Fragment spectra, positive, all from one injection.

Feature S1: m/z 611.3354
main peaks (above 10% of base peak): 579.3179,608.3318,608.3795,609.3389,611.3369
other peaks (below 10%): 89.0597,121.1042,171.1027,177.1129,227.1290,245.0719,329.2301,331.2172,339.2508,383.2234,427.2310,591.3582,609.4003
By mass alone: 89.0597 C4H9O2+. It comes off at 311 s.

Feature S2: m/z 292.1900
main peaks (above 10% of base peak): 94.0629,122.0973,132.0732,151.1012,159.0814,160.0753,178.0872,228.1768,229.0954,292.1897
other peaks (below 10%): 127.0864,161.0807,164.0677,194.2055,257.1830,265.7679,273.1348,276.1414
The ion is C17H26NO3+. This scan alone may not settle the call. It comes off at 316 s.

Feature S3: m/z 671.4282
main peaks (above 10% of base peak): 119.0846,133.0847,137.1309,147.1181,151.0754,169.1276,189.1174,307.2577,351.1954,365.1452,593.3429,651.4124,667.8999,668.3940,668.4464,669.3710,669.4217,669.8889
Best ion formula, uncertain: C42H56N4NaO2+. This ion alone may not settle the call. It comes off at 348 s.

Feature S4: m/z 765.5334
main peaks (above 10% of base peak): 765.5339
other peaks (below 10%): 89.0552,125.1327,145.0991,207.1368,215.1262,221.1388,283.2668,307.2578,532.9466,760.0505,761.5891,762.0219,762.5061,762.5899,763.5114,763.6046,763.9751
Best ion formula, uncertain: C38H78NaO13+. This ion alone may not settle the call. It comes off at 405 s.

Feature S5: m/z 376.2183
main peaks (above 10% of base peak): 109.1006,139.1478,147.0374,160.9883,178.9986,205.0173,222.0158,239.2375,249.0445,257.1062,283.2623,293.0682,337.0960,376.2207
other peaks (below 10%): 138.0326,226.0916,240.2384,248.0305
By mass alone: 139.1478 C10H19+, 109.1006 C8H13+. It comes off at 440 s.

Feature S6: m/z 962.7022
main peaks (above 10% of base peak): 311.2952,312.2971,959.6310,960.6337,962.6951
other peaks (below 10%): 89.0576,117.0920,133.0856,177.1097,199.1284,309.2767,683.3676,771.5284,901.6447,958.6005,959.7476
Best ion formula, uncertain: C48H100NO17+. This ion alone may not settle the call. Much of the strong signal is not assigned to this ion. It comes off at 468 s.

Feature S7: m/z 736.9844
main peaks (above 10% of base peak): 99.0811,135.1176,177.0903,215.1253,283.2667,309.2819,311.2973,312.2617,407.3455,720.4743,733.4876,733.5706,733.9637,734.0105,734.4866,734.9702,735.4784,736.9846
By mass alone: 99.0811 C6H11O+. It comes off at 522 s.

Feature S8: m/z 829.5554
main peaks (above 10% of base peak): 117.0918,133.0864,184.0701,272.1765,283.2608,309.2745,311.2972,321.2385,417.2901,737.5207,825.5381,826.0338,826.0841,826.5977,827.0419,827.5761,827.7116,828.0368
By mass alone: 133.0864 C6H13O3+. It comes off at 523 s.

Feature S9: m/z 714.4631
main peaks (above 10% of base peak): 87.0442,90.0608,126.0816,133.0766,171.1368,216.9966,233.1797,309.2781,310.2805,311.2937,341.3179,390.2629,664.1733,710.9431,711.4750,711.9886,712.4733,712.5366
By mass alone: 133.0766 C8H9N2+, 87.0442 C4H7O2+. It comes off at 524 s.
